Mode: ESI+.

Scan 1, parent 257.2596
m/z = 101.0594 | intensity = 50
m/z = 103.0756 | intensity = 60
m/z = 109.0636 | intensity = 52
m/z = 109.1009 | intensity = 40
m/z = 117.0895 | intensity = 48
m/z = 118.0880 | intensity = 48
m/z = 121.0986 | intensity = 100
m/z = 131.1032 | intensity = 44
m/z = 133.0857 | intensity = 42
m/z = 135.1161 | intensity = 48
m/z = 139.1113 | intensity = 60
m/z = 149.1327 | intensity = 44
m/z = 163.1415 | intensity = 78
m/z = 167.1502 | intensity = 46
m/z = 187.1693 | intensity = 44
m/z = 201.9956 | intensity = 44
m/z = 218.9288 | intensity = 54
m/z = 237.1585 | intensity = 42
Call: Tentative composition C15H33N2O+. A better scan would help confirm this. RT 3.7 min.

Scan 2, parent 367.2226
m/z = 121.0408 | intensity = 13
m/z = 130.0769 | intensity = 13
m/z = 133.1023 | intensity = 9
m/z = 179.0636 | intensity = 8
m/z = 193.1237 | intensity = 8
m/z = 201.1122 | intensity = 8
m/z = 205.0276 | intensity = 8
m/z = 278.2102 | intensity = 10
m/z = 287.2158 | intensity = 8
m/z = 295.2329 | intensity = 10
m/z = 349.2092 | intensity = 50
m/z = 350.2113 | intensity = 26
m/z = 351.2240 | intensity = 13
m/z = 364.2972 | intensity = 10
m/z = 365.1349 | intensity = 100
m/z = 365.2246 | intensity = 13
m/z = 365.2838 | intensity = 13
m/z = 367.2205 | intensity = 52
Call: Tentative composition C22H32NaO3+. Another ion of the same compound would help confirm this. Much of the strong signal is not assigned to this ion. RT 4.6 min.

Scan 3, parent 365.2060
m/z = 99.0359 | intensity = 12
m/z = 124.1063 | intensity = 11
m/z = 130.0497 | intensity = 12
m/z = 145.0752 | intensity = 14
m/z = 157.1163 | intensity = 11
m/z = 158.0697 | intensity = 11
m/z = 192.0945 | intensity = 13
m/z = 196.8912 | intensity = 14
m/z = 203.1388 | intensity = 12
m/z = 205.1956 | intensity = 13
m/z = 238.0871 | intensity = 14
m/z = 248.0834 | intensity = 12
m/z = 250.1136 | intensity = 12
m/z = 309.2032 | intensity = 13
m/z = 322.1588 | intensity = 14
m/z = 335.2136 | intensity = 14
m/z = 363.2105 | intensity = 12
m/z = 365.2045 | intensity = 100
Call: Tentative composition C22H30NaO3+. Another ion of the same compound would help confirm this. RT 4.4 min.

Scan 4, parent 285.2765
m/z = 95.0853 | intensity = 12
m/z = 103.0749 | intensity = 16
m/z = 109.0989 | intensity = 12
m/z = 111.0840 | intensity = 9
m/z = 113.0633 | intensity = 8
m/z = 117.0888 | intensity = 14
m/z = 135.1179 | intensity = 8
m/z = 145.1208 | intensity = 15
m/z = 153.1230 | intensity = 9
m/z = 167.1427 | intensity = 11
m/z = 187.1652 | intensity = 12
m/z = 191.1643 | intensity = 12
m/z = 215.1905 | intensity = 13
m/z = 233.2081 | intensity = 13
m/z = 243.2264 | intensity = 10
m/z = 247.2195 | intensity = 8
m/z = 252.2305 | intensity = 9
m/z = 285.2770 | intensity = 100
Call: Tentative composition C18H37O2+. A better scan would help confirm this. RT 4.2 min.

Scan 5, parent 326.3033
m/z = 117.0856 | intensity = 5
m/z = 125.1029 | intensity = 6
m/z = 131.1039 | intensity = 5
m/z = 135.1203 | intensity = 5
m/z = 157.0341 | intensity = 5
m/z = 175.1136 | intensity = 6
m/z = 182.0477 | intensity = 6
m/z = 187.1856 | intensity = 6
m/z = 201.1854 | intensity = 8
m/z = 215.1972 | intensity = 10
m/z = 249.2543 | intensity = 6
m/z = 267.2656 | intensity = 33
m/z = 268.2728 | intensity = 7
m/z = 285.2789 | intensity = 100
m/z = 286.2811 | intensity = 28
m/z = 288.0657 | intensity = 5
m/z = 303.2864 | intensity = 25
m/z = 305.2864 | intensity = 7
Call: Tentative composition C20H40NO2+. RT 2.8 min.
Peak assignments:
- m/z 201.1854 C12H25O2+
- m/z 215.1972 C13H27O2+
- m/z 249.2543 C18H33+ (C2H7NO2 lost)
- m/z 267.2656 C18H35O+ (C2H5NO lost)
- m/z 285.2789 C18H37O2+ (C2H3N lost)

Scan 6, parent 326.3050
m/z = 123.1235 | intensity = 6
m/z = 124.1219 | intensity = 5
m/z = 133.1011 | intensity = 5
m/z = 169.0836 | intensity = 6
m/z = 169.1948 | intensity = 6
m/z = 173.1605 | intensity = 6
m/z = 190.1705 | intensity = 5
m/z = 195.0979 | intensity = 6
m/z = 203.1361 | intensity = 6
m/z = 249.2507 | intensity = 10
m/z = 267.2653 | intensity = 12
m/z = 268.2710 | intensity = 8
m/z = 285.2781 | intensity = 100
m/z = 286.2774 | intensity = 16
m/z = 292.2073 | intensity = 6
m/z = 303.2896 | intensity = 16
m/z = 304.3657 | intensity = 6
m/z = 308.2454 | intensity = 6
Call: Tentative composition C20H40NO2+. RT 4.8 min.
Peak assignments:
- m/z 133.1011 C10H13+
- m/z 169.1948 C12H25+
- m/z 267.2653 C18H35O+ (C2H5NO lost)
- m/z 285.2781 C18H37O2+ (C2H3N lost)

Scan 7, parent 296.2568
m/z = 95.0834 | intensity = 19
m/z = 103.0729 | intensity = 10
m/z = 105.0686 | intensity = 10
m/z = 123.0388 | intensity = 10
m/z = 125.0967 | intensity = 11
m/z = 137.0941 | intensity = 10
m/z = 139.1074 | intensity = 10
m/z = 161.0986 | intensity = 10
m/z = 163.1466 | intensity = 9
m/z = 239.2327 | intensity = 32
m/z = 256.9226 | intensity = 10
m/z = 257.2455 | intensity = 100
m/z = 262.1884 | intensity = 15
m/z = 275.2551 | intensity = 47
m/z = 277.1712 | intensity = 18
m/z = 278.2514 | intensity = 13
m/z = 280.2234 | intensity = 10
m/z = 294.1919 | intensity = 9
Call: Tentative composition C18H34NO2+. RT 4.4 min.
Peak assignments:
- m/z 95.0834 C7H11+
- m/z 103.0729 C5H11O2+
- m/z 105.0686 C8H9+
- m/z 125.0967 C8H13O+
- m/z 137.0941 C9H13O+
- m/z 163.1466 C12H19+
- m/z 257.2455 C16H33O2+ (C2HN lost)
- m/z 280.2234 C17H30NO2+ (CH4 lost)

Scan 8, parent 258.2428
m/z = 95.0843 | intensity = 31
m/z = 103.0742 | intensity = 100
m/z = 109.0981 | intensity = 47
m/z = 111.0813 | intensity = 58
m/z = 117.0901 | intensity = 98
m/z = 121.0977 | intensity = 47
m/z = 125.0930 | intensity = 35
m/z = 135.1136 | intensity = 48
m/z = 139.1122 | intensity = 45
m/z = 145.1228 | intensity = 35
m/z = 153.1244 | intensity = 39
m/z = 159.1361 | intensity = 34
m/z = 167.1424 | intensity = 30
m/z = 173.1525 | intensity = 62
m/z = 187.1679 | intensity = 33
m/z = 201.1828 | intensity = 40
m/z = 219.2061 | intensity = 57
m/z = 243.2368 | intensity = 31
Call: Tentative composition C15H32NO2+. RT 1.3 min.
Peak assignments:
- m/z 95.0843 C7H11+
- m/z 103.0742 C5H11O2+
- m/z 111.0813 C7H11O+
- m/z 117.0901 C6H13O2+
- m/z 139.1122 C9H15O+
- m/z 145.1228 C8H17O2+
- m/z 159.1361 C9H19O2+ (C6H13N lost)
- m/z 173.1525 C10H21O2+ (C5H11N lost)
- m/z 187.1679 C11H23O2+ (C4H9N lost)
- m/z 201.1828 C12H25O2+ (C3H7N lost)

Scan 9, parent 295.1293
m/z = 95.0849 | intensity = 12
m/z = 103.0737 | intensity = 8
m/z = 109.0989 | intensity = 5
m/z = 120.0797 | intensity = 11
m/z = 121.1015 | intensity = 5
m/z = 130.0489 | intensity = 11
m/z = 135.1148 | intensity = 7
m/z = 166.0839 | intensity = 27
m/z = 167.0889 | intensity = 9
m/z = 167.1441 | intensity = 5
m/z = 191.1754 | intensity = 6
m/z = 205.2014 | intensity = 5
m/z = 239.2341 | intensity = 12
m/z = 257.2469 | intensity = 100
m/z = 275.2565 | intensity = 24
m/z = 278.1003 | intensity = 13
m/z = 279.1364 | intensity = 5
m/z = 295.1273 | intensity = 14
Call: Ion formula C14H19N2O5+; adduct and structure open. A better scan would help confirm this. Much of the strong signal is not assigned to this ion. RT 2.0 min.

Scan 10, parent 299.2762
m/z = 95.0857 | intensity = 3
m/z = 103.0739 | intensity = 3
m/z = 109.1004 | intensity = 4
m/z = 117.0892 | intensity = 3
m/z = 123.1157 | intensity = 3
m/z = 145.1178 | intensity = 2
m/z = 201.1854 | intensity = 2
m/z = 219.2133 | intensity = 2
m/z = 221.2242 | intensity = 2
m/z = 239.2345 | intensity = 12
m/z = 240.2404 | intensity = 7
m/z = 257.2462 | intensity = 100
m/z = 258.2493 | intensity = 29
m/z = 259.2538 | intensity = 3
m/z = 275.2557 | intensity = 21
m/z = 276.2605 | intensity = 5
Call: Tentative composition C18H36NO2+. What was isolated is the M+1 isotope of that ion. RT 1.5 min.

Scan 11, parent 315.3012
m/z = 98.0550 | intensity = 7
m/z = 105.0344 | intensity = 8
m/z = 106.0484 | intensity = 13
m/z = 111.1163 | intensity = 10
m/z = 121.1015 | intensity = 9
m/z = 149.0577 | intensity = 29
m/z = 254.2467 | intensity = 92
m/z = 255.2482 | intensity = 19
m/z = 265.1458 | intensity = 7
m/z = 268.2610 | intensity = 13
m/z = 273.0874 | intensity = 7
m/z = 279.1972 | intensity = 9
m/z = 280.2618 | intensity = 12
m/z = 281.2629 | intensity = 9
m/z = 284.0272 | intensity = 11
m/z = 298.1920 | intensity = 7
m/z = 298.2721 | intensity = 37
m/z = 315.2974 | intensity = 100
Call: Tentative composition C18H39N2O2+. A better scan would help confirm this. RT 4.9 min.
Peak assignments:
- m/z 111.1163 C8H15+
- m/z 121.1015 C9H13+
- m/z 254.2467 C16H32NO+ (C2H7NO lost)
- m/z 268.2610 C17H34NO+ (CH5NO lost)
- m/z 280.2618 C18H34NO+ (H2O + NH3 lost)
- m/z 298.2721 C18H36NO2+ (NH3 lost)
- m/z 315.2974 precursor

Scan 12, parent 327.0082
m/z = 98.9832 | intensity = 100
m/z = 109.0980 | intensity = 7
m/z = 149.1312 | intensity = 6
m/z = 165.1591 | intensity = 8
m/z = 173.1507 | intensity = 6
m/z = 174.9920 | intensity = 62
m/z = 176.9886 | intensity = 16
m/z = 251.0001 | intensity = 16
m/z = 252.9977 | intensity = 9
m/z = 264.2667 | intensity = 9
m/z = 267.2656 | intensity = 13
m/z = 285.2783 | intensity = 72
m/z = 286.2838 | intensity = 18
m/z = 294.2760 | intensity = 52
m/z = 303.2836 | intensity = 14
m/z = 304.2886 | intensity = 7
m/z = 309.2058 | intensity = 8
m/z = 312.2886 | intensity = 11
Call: Tentatively Tris(1-chloro-2-propyl)phosphate, CC(CCl)OP(=O)(OC(C)CCl)OC(C)CCl or a related isomer (C9H18Cl3O4P, [M+H]+). Much of the strong signal is not assigned to this ion. RT 4.9 min.

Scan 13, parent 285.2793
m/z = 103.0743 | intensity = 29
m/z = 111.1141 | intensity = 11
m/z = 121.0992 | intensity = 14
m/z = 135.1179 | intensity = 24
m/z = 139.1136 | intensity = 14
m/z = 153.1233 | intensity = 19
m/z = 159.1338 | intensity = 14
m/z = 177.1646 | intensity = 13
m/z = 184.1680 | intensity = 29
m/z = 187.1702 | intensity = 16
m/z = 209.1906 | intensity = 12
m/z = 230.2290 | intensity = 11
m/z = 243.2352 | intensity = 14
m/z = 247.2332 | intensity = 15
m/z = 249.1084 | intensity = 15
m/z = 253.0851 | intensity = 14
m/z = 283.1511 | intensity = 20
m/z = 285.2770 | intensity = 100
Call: Tentative composition C18H37O2+. Much of the strong signal is not assigned to this ion. RT 3.1 min.

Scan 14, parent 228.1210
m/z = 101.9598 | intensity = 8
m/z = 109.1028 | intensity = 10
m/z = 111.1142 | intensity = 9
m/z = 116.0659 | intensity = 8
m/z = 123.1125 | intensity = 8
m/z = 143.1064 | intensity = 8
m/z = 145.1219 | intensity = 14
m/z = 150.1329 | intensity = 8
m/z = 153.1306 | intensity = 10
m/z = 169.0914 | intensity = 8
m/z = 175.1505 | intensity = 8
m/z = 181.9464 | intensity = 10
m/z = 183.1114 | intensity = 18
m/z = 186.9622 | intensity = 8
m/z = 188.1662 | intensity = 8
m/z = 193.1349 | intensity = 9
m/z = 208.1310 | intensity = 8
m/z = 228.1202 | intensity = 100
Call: Ion formula C9H19NNaO4+; adduct and structure open. Another ion of the same compound would help confirm this. RT 1.1 min.

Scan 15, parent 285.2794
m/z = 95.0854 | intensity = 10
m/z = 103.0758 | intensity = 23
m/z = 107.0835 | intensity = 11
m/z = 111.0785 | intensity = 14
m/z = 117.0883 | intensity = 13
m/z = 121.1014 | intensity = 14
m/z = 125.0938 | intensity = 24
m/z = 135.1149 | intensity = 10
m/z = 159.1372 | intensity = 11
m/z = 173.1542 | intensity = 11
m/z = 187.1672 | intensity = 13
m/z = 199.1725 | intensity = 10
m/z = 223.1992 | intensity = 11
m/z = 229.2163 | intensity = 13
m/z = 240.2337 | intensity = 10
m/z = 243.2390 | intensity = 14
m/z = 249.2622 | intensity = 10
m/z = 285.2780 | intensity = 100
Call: Tentative composition C18H37O2+. A better scan would help confirm this. RT 4.2 min.

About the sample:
Organism: Homo sapiens
Mass spectrometer: maXis
Material: skin swab
Project: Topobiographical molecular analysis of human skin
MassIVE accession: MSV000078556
